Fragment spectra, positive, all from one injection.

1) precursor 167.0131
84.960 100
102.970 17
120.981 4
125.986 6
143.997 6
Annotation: Reads as inorganic or metal-containing ion. Retention time: 3.8 min.

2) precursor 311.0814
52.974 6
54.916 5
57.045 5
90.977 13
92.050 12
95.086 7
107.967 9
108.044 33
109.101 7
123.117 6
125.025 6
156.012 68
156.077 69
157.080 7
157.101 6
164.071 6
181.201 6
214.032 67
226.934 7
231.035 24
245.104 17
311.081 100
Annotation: Tentatively Sulfadimethoxine, COc1cc(NS(=O)(=O)c2ccc(N)cc2)nc(OC)n1 (C12H14N4O4S, [M+H]+). A better scan would help confirm this. Retention time: 4.0 min.
Peaks:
57.045 C2H5N2+
92.050 C6H6N+
95.086 C7H11+
108.044 C6H6NO+
109.101 C8H13+
123.117 C9H15+
156.012 C6H6NO2S+
156.077 C6H10N3O2+
164.071 C9H10NO2+
245.104 C12H13N4O2+
311.081 C12H15N4O4S+ precursor
Structure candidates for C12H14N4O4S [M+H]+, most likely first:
Sulfadimethoxine, COc1cc(NS(=O)(=O)c2ccc(N)cc2)nc(OC)n1, p=55%
Sulfadoxine, COc1ncnc(NS(=O)(=O)c2ccc(N)cc2)c1OC, p=16%
sulphamoprine, COc1cc(OC)nc(NS(=O)(=O)c2ccc(N)cc2)n1, p=3%
none of these, p=26%

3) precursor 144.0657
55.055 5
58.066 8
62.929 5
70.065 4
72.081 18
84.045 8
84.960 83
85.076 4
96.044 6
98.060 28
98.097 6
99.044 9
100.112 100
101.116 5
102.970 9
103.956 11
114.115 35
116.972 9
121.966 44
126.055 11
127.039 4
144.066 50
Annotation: Ion formula C6H10NO3+; adduct and structure open. This ion alone may not settle the call. Some main peaks are unassigned, so the spectrum may be mixed. Retention time: 4.0 min.

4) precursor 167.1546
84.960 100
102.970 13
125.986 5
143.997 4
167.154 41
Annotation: Ion formula probably C10H19N2+. This ion alone may not settle the call. Some main peaks are unassigned, so the spectrum may be mixed. Retention time: 3.8 min.

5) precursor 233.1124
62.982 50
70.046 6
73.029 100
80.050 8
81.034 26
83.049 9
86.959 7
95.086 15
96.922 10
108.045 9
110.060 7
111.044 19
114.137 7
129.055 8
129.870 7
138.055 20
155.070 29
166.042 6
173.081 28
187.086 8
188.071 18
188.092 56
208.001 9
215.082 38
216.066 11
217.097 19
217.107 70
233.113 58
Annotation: Precursor loses CH3NO to 188.092. By mass alone: 173.081 C8H13O4+, 155.070 C8H11O3+, 129.055 C6H9O3+, 111.044 C6H7O2+, 110.060 C6H8NO+, 95.086 C7H11+, 83.049 C5H7O+, 81.034 C5H5O+, 80.050 C5H6N+, 73.029 C3H5O2+. No confident formula. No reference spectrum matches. Retention time: 3.9 min.

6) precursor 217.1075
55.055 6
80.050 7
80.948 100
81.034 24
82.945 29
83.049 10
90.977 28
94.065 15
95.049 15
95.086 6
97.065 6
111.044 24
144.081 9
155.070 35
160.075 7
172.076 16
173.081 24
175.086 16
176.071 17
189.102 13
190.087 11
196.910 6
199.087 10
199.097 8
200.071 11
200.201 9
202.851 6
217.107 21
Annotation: Ion formula probably C10H17O5+. This spectrum alone may not be enough to confirm it. Some main peaks are unassigned, so the spectrum may be mixed. Retention time: 3.9 min.

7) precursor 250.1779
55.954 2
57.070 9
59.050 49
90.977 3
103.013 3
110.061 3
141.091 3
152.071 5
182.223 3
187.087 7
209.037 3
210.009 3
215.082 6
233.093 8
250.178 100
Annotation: [M+Na]+ of C13H25NO2; a weak lead is 13-aminotridec-8-enoic acid, NCCCCC=CCCCCCCC(=O)O or something close to it. This ion alone may not settle the call. Retention time: 3.9 min.
Peaks:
57.070 C4H9+
59.050 C3H7O+
110.061 C6H8NO+
141.091 C8H13O2+
250.178 C13H25NNaO2+ precursor

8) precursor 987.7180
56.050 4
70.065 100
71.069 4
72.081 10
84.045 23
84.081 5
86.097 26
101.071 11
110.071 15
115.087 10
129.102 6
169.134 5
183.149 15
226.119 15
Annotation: By mass alone: 169.134 C9H17N2O+, 129.102 C6H13N2O+, 115.087 C5H11N2O+, 110.071 C5H8N3+, 101.071 C4H9N2O+, 86.097 C5H12N+, 84.081 C5H10N+, 84.045 C4H6NO+, 72.081 C4H10N+, 70.065 C4H8N+. No confident formula. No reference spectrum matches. Retention time: 3.8 min.

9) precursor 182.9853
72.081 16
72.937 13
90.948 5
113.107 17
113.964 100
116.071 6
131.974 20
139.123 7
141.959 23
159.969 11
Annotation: Reads as inorganic or metal-containing ion. Retention time: 4.0 min.

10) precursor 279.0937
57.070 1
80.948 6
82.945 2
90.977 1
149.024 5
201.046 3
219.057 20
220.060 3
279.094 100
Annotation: Ion formula probably C18H16OP+. A better scan would help confirm this. Retention time: 4.0 min.

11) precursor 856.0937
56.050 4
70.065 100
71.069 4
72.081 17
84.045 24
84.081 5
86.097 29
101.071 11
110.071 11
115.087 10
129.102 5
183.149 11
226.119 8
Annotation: By mass alone: 115.087 C5H11N2O+, 110.071 C5H8N3+, 101.071 C4H9N2O+, 86.097 C5H12N+, 84.045 C4H6NO+, 72.081 C4H10N+, 70.065 C4H8N+. No confident formula. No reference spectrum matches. Retention time: 4.0 min.

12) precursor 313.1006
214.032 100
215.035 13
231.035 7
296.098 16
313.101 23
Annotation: Ion formula probably C17H17N2O2S+. Retention time: 3.9 min.
Peaks:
214.032 C12H8NOS+
296.098 C17H16N2OS+•
313.101 C17H17N2O2S+ precursor

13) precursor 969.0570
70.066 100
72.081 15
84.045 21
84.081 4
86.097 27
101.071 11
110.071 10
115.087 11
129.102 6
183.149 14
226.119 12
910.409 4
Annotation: By mass alone: 129.102 C6H13N2O+, 115.087 C5H11N2O+, 110.071 C5H8N3+, 101.071 C4H9N2O+, 86.097 C5H12N+, 84.045 C4H6NO+, 72.081 C4H10N+, 70.066 C4H8N+. No confident formula. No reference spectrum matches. Retention time: 3.8 min.

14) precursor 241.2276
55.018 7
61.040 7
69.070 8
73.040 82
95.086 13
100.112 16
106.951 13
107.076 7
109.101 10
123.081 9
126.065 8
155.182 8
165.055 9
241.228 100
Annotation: C14H29N2O+; most likely C14H28N2O as [M+H]+. No structure assigned. A better scan would help confirm this. Retention time: 4.0 min.
Peaks:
55.018 C3H3O+
69.070 C5H9+
73.040 C2H5N2O+
95.086 C7H11+
100.112 C6H14N+
109.101 C8H13+
123.081 C8H11O+
241.228 C14H29N2O+ precursor

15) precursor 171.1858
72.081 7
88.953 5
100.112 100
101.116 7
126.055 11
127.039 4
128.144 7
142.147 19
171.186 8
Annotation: C10H23N2+; most likely C10H22N2 as [M+H]+. No structure assigned. Retention time: 3.9 min.
Peaks:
72.081 C4H10N+
100.112 C6H14N+
128.144 C8H18N+
171.186 C10H23N2+ precursor

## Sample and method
Organism or sample type: Homo sapiens
Acquired on: Q Exactive
Study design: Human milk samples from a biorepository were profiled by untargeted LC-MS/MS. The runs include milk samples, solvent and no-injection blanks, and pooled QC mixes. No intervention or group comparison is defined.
Sample: material: human milk
